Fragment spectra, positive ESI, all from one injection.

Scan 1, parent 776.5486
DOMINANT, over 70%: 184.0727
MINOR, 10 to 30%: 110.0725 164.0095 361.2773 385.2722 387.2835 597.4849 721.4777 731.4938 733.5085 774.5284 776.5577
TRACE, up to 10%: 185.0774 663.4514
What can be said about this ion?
Mass differences fit C2H7N to 731.4938. RT 784 s.

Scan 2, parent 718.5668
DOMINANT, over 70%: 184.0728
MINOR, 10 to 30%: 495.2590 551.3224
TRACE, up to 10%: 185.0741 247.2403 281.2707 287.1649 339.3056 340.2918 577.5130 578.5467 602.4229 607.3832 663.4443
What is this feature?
Tentatively the lipid PC O-32:1 (C40H80NO7P, [M+H]+). RT 785 s.

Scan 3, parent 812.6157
DOMINANT, over 70%: 184.0739
MINOR, 10 to 30%: 207.9994 627.5301
TRACE, up to 10%: 146.9823 151.0947 164.0031 264.2690 [C18H34N+] 337.2776 603.5302 630.6105 685.4375 751.5146 810.5920 812.6071
What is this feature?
Ion C46H87NO8P+, likely [M+H]+ of C46H86NO8P; structure open. Likely class: Glycerophospholipids. RT 786 s.

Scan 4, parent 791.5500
DOMINANT, over 70%: 184.0737
MINOR, 10 to 30%: 124.0886 146.9818 185.0769 605.5523 788.6104
TRACE, up to 10%: 606.5501 [C38H72NO4+] 663.4480 729.4784 730.4849 735.5287 [C38H76N2O9P+] 788.5611 789.6182 791.5453
What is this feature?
Ion C41H80N2O10P+, likely [M+NH4]+ of C41H76NO10P; structure open. RT 787 s.

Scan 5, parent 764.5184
DOMINANT, over 70%: 184.0733
MAJOR, 30 to 70%: 101.0719
MINOR, 10 to 30%: 164.0094 185.0777 707.4941 [C40H70NO7P+•] 709.5128
TRACE, up to 10%: 146.9816 186.0755 625.5169 626.5172 708.5013 [C40H71NO7P+] 723.4872 760.5817 762.6010
What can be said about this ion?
Tentative composition C43H75NO8P+. RT 788 s.

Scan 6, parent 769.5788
DOMINANT, over 70%: 184.0732
MINOR, 10 to 30%: 146.9822 709.5092 [C40H72NO7P+•] 766.5659 767.5706
TRACE, up to 10%: 86.0979 164.0090 563.5395 627.5309 707.4969 708.4977 710.5195 725.5063 769.5856 [C43H82N2O7P+ precursor]
Identity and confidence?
Tentative composition C43H82N2O7P+. This ion alone may not settle the call. RT 788 s.

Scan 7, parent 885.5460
DOMINANT, over 70%: 283.0200 [C6H13NaO9P+]
MAJOR, 30 to 70%: 627.5337
MINOR, 10 to 30%: 184.0739 284.0207 603.5341 604.5348 605.5522 628.5353 629.5433 885.5526 [C45H83NaO13P+ precursor]
TRACE, up to 10%: 97.1005 [C7H13+] 140.0791 625.5148 883.7368
Identity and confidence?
Ion C45H83NaO13P+, likely [M+Na]+ of C45H83O13P; structure open. Likely class: Glycerophospholipids. RT 797 s.

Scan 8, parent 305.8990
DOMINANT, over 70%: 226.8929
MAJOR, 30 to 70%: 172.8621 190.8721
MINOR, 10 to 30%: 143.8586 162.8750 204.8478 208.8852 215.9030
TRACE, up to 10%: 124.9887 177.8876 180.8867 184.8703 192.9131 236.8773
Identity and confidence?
Reads as inorganic or metal-containing ion. This scan alone may not settle the call. RT 805 s.

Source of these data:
Organism or sample type: Homo sapiens
Mass spectrometer: maXis
Clinical group: cystic fibrosis
Material: sputum
Extract: ethyl acetate and methanol
Method: Bruker maXis Impact II, C18 reversed-phase LC-MS/MS
Dataset: Longitudinal CF Sputum Samples
Repository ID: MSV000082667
